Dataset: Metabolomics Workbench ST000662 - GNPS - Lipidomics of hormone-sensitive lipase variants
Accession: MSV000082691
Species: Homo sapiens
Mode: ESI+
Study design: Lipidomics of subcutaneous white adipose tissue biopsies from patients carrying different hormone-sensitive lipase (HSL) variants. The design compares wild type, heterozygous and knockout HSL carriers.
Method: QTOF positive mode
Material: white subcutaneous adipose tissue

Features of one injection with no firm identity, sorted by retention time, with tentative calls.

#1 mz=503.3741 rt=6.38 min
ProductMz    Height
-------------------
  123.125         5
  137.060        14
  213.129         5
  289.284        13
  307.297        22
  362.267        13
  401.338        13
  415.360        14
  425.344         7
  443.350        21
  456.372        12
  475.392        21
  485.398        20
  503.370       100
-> Unknown.

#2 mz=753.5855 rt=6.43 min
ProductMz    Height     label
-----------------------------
  125.001         1
  184.073         8
  443.255         1 C21H41NaO6P+
  478.328         1
  480.345         2 C24H51NO6P+
  502.328         3
  570.520        16
  581.537         1
  601.516         6
  694.513        28 C38H74NNaO6P+ (loss of C3H9N)
  705.480         1
  742.572        10
  753.587       100 C41H83N2NaO6P+ precursor
-> Likely the lipid SM 36:1;O2 (C41H83N2O6P, [M+Na]+). (p = 0.84)

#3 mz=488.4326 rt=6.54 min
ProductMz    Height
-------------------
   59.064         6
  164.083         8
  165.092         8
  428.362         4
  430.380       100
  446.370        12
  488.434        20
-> Candidate ion formulas, none certain: C28H59ClN3O+ 0.08.

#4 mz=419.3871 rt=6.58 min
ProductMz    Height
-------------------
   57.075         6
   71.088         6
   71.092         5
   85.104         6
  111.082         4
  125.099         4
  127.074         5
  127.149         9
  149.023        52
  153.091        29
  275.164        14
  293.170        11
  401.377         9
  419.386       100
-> Losses from the precursor: H2O to 401.377. Low-mass fragments fit 127.149 C9H19+.

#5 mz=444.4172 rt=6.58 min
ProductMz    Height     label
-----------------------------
   81.072        19
   95.087        14
  109.103        15
  123.117        17  C9H15+
  135.117        27 C10H15+
  137.132        15 C10H17+
  149.132        20 C11H17+
  163.149        17 C12H19+
  191.179        17 C14H23+
  217.195        14 C16H25+
  259.244        14 C19H31+ (loss of C11H23NO)
  409.385        34 C30H49+ (loss of H2O + NH3)
  427.392        71 C30H51O+ (loss of NH3)
  444.420       100 C30H54NO+ precursor
-> Ion C30H54NO+, likely [M+NH4]+ of C30H50O; structure open. Class: Prenol lipids. (p = 0.84)

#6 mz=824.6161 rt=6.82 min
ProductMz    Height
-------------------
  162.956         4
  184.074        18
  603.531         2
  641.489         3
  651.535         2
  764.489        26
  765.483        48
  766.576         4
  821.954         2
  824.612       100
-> Ion formula probably C47H87NO8P+.

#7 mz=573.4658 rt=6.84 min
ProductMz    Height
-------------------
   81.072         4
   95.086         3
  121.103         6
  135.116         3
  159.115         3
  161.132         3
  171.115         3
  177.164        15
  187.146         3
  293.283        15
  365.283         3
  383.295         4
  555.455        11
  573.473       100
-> Losses from the precursor: H2O to 555.455. Low-mass fragments fit 95.086 C7H11+.

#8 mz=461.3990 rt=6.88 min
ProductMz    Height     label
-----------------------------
   83.091         4
  135.085         4
  149.095         3
  165.091        36 C10H13O2+
  177.091         4 C11H13O2+
  191.106         6 C12H15O2+
  195.033         4
  205.122         9 C13H17O2+
  247.163         3
  401.343        13 C27H45O2+ (loss of C3H8O)
  419.348        14
  429.373        47 C29H49O2+ (loss of CH4O)
  430.382        10 C29H50O2+•
  461.398       100 C30H53O3+ precursor
-> Ion C30H53O3+, likely [M+H]+ of C30H52O3; structure open. Class: Prenol lipids. (p = 0.89).
Ranked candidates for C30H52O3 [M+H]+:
- 0.25 COC1Cc2c(C)c(O)c(C)c(C)c2OC1(C)CCCC(C)CCCC(C)CCCC(C)C
- 0.09 COCc1c(C)c(C)c(O)c2c1OC(C)(CCCC(C)CCCC(C)CCCC(C)C)CC2
- 0.06 COC12OC(C)(CCCC(C)CCCC(C)CCCC(C)C)CCC1=C(C)C(=O)C(C)=C2C
- 0.60 not listed

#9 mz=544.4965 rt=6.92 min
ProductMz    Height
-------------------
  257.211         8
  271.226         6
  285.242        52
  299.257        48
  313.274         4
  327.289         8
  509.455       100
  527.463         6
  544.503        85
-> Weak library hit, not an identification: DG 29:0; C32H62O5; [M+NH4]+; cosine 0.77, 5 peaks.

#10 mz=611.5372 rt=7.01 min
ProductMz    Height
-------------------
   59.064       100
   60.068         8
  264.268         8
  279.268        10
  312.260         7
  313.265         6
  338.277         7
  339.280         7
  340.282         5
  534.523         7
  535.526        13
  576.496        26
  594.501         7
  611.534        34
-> Ion formula probably C36H71N2O5+. Another ion of the same compound would help confirm this.

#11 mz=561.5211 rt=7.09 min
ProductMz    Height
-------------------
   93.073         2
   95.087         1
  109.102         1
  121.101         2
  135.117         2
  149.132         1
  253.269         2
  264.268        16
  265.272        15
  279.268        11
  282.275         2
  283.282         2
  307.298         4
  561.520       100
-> Low-mass fragments fit 149.132 C11H17+, 135.117 C10H15+, 121.101 C9H13+, 109.102 C8H13+.

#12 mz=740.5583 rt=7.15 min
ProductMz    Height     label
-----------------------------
  184.075         1
  335.257         1 C21H35O3+
  337.273         2 C21H37O3+
  340.290         1
  363.289        28 C23H39O3+
  377.304         1 C24H41O3+
  378.276        11 C19H41NO4P+
  486.297         1 C25H45NO6P+
  523.466         2
  547.476         2 C35H63O4+ (loss of C7H16NO3P)
  599.538         8 C40H71O3+ (loss of C2H8NO4P)
  705.569         1
  722.551         2 C42H77NO6P+ (loss of H2O)
  740.556       100 C42H79NO7P+ precursor
-> Ion C42H79NO7P+, likely [M+H]+ of C42H78NO7P; structure open. Class: Glycerophospholipids. (p = 0.84)

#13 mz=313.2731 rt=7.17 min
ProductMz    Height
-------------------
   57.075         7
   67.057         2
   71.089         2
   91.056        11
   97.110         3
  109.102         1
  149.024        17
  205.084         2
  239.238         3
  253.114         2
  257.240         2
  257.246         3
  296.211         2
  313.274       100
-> Ion formula probably C19H37O3+. The call may need more than this one scan.

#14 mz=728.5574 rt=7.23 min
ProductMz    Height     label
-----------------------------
  263.237         3
  294.316         8 C20H40N+
  307.300         9 C21H39O+
  337.274       100 C21H37O3+
  339.289        20 C21H39O3+
  390.277        11 C20H41NO4P+
  392.292        87 C20H43NO4P+
  460.282        13 C23H43NO6P+
  466.329         4 C23H49NO6P+
  587.539        48 C39H71O3+ (loss of C2H8NO4P)
  710.546         9 C41H77NO6P+ (loss of H2O)
  726.247         4
  728.557        60 C41H79NO7P+ precursor
-> A weak lead: PE O-36:3, C41H78NO7P, [M+H]+. (p = 0.52)

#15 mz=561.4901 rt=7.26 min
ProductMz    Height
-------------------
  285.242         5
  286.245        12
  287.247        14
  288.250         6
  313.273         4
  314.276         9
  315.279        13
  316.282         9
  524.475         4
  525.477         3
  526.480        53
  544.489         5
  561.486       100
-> Ion formula probably C36H65O4+.

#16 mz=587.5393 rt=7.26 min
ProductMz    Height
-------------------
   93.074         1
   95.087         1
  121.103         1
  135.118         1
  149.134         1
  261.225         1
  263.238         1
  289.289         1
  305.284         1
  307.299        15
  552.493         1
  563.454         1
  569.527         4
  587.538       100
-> Candidate ion formulas, none certain: C39H71O3+ 0.95. The first would be C39H70O3 as [M+H]+. Under C39H71O3+: assigned ions: 569.527 C39H69O2+, 307.299 C21H39O+, 305.284 C21H37O+, 289.289 C21H37+, 263.238 C18H31O+, 135.118 C10H15+.

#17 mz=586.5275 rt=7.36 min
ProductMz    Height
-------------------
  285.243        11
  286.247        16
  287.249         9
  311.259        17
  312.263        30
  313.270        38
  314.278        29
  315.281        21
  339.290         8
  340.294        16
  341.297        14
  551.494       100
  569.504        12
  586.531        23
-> Losses from the precursor: NH3 to 569.504, H2O + NH3 to 551.494.

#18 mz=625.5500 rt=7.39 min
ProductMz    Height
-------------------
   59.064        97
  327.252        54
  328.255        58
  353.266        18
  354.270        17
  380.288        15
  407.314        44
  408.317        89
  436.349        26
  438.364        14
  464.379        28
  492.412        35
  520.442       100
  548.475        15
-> Ion formula C37H73N2O5+; adduct and structure open. Another ion of the same compound would help confirm this.

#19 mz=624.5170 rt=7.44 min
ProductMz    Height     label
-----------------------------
  263.237         5 C18H31O+
  311.257         4 C19H35O3+
  327.253        41 C19H35O4+
  339.288         5 C21H39O3+
  353.269         4 C21H37O4+
  379.283         4 C23H39O4+
  407.315        64 C25H43O4+
  409.329         3
  430.375         3
  437.362         4 C27H49O4+ (loss of C10H21NO2)
  491.408         4 C31H55O4+ (loss of C6H15NO2)
  519.439        58 C33H59O4+ (loss of C4H11NO2)
  575.497         3
  624.518       100 C37H70NO6+ precursor
-> Ion C37H70NO6+, likely [M+NH4]+ of C37H66O6; structure open. Class: Glycerolipids. (p = 0.90)

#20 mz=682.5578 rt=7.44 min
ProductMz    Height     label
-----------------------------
  383.282         8 C22H39O5+
  409.294        23 C24H41O5+
  411.310         9 C24H43O5+
  437.328        10 C26H45O5+
  497.270         4
  523.470        17 C33H63O4+ (loss of C7H13NO3)
  549.485        41 C35H65O4+ (loss of C5H11NO3)
  553.332         5
  575.500        18
  609.394         6
  647.521         8 C40H71O6+ (loss of H2O + NH3)
  665.458        25
  665.535         3 C40H73O7+ (loss of NH3)
  682.558       100 C40H76NO7+ precursor
-> Ion formula probably C40H76NO7+. (p = 0.65)

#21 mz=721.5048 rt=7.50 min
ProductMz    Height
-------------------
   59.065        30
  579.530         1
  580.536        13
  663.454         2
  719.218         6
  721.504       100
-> Ion formula probably C44H70N2O4P+. Another ion of the same compound would help confirm this.

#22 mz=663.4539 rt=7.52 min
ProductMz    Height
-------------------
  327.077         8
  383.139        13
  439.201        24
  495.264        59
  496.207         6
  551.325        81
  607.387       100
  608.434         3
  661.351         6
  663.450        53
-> Ion formula probably C42H64O4P+. Another ion of the same compound would help confirm this.

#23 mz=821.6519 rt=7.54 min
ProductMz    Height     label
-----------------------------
  184.074         1
  522.387         1
  548.398         1
  578.516         1
  626.581         6
  638.583        11
  750.575         4 C42H82NNaO6P+ (loss of C4H9N)
  761.414         5
  762.574        20 C43H82NNaO6P+ (loss of C3H9N)
  763.596         1
  786.627         2
  804.641         1
  809.654         2
  821.648       100 C46H91N2NaO6P+ precursor
-> Ion C46H91N2NaO6P+, likely [M+Na]+ of C46H91N2O6P; structure open. Class: Sphingolipids. A better scan would help confirm this. (p = 0.89)

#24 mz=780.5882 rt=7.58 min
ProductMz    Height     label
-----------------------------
  294.316         2
  389.305        61 C25H41O3+
  392.292        25 C20H43NO4P+
  507.367         3
  512.313         4 C27H47NO6P+
  535.396         3
  639.569        15 C43H75O3+ (loss of C2H8NO4P)
  762.576         2
  780.590       100 C45H83NO7P+ precursor
-> A weak lead: PE O-40:5, C45H82NO7P, [M+H]+. (p = 0.52)

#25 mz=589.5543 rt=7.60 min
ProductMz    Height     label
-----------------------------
   81.072         1
   83.087         1
   95.087         1  C7H11+
   97.103         1
  109.101         1  C8H13+
  121.102         2  C9H13+
  123.120         1
  135.117         2 C10H15+
  265.253         2 C18H33O+
  289.290         1 C21H37+
  307.300        14 C21H39O+
  429.368         2
  571.541         2
  589.554       100 C39H73O3+ precursor
-> Ion formula probably C39H73O3+. (p = 0.67)

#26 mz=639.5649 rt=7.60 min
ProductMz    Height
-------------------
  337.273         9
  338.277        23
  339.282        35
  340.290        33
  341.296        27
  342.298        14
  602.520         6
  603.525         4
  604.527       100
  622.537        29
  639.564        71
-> Ion formula C38H75N2O5+; adduct and structure open. Another ion of the same compound would help confirm this.

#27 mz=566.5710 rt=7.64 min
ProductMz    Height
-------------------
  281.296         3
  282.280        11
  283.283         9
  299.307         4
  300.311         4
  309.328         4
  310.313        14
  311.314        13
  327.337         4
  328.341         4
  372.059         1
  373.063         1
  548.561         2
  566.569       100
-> Ion formula C36H73N2O2+; adduct and structure open. The selected precursor is its M+1 isotope peak.

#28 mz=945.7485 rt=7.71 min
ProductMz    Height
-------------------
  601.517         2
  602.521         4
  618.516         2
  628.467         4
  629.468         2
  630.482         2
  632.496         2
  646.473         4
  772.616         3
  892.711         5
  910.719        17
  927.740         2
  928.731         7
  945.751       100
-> Losses from the precursor: H2O to 927.740, H2O + NH3 to 910.719.

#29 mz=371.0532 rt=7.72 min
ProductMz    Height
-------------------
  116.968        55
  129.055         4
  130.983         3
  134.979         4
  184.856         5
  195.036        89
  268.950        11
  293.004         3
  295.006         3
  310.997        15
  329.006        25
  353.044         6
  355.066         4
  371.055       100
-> Reads as metal adduct ion. (p = 0.78)
